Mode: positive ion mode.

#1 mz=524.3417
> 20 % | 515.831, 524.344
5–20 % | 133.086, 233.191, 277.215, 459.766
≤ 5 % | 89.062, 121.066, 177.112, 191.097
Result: Small ions: 121.066 C8H9O+. No formula scored well. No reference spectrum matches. Retention 0.6 min.

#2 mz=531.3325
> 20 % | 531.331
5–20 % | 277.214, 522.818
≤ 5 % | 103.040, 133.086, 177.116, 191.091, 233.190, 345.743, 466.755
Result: No formula scored well. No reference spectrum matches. Retention 0.6 min.

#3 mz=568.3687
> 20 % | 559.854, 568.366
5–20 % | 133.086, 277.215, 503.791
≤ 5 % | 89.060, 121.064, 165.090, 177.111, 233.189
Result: Small ions: 89.060 C4H9O2+. No formula scored well. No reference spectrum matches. Retention 0.6 min.

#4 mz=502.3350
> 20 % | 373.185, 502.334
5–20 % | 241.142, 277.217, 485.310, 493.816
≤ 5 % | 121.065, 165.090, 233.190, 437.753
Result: Precursor loses NH3 to 485.310. No formula scored well. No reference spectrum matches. Retention 0.7 min.

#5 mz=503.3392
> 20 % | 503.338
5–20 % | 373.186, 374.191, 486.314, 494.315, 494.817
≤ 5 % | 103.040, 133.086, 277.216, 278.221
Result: Tentative composition C26H48NO8+. The selected precursor is its M+1 isotope peak. Retention 0.7 min.

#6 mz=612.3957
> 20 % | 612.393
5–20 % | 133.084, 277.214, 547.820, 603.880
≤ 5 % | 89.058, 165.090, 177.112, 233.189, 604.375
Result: No formula scored well. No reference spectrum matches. Retention 0.7 min.

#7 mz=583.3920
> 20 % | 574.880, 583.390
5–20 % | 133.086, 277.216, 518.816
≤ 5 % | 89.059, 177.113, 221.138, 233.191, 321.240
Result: Small ions: 89.059 C4H9O2+. No formula scored well. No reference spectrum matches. Retention 0.8 min.

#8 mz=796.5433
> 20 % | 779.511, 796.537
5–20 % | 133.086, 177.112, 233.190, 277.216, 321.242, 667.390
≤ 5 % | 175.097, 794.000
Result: [M+NH4]+ of C40H74O14; best candidate, uncertain: Triton X-100.13, CC(C)(C)CC(C)(C)c1ccc(OCCOCCOCCOCCOCCOCCOCCOCCOCCOCCOCCOCCOCCO)cc1. Retention 0.8 min.
Peaks: 133.086: C6H13O3+ | 175.097: C8H15O4+ | 177.112: C8H17O4+ | 233.190: C16H25O+ | 277.216: C18H29O2+ | 321.242: C20H33O3+ | 667.390: C32H59O14+ | 779.511: C40H75O14+ loss of NH3 | 796.537: precursor
Chance of each structure for C40H74O14 [M+NH4]+: Triton X-100.13, CC(C)(C)CC(C)(C)c1ccc(OCCOCCOCCOCCOCCOCCOCCOCCOCCOCCOCCOCCOCCO)cc1: 0.66 | not listed: 0.34

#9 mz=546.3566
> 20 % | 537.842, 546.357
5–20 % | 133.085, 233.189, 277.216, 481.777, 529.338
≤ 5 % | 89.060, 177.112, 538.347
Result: Small ions: 89.060 C4H9O2+. No formula scored well. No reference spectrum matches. Retention 0.9 min.

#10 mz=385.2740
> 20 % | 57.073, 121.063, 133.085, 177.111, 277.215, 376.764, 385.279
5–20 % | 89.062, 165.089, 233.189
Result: No formula scored well. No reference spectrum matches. Retention 0.9 min.

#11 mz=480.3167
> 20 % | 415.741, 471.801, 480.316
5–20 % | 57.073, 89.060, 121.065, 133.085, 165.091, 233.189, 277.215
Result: Small ions: 89.060 C4H9O2+. No formula scored well. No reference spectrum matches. Retention 0.9 min.

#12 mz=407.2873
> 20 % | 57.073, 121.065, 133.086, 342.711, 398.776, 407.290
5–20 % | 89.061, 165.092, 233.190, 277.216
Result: Small ions: 121.065 C8H9O+, 89.061 C4H9O2+. No formula scored well. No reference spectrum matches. Retention 0.9 min.

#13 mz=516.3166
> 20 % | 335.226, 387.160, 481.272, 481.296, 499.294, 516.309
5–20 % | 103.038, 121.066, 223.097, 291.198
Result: Small ions: 121.066 C8H9O+. No formula scored well. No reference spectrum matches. Retention 0.9 min.

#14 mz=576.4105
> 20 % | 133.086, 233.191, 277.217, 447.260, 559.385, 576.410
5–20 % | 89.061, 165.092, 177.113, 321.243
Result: Likely Anapoe-X-114, CC(C)(C)CC(C)(C)c1ccc(OCCOCCOCCOCCOCCOCCOCCOCCO)cc1 (C30H54O9, [M+NH4]+). Class: Benzene and substituted derivatives. Retention 0.9 min.
Peaks: 133.086: C6H13O3+ | 165.092: C10H13O2+ | 177.113: C8H17O4+ | 233.191: C16H25O+ | 277.217: C18H29O2+ | 447.260: C22H39O9+ | 559.385: C30H55O9+ loss of NH3 | 576.410: precursor
Chance of each structure for C30H54O9 [M+NH4]+: Anapoe-X-114, CC(C)(C)CC(C)(C)c1ccc(OCCOCCOCCOCCOCCOCCOCCOCCO)cc1: 0.72 | CCCCCCCCc1ccc(OCCOCCOCCOCCOCCOCCOCCOCCO)cc1: 0.04 | not listed: 0.24

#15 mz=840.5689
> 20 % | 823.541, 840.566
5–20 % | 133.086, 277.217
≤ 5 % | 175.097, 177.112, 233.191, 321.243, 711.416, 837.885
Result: [M+NH4]+ of C42H78O15; best candidate, uncertain: Triton X-100.14, CC(C)(C)CC(C)(C)c1ccc(OCCOCCOCCOCCOCCOCCOCCOCCOCCOCCOCCOCCOCCOCCO)cc1. Retention 1.0 min.
Peaks: 133.086: C6H13O3+ | 175.097: C8H15O4+ | 177.112: C8H17O4+ | 233.191: C16H25O+ | 277.217: C18H29O2+ | 321.243: C20H33O3+ | 711.416: C34H63O15+ | 823.541: C42H79O15+ loss of NH3 | 840.566: precursor
Chance of each structure for C42H78O15 [M+NH4]+: Triton X-100.14, CC(C)(C)CC(C)(C)c1ccc(OCCOCCOCCOCCOCCOCCOCCOCCOCCOCCOCCOCCOCCOCCO)cc1: 0.59 | CCCCCCCCc1ccc(OCCOCCOCCOCCOCCOCCOCCOCCOCCOCCOCCOCCOCCOCCO)cc1: 0.06 | not listed: 0.35

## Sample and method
Study design: Rats selectively bred for low (LCR) or high (HCR) running capacity were sampled at rest or after 10 minutes of exercise. Mitochondria isolated from gastrocnemius muscle were profiled by lipidomics-style LC-MS. The design compares exercise versus rest and the two lines.
Run type: pooled QC
Method: positive mode
Dataset: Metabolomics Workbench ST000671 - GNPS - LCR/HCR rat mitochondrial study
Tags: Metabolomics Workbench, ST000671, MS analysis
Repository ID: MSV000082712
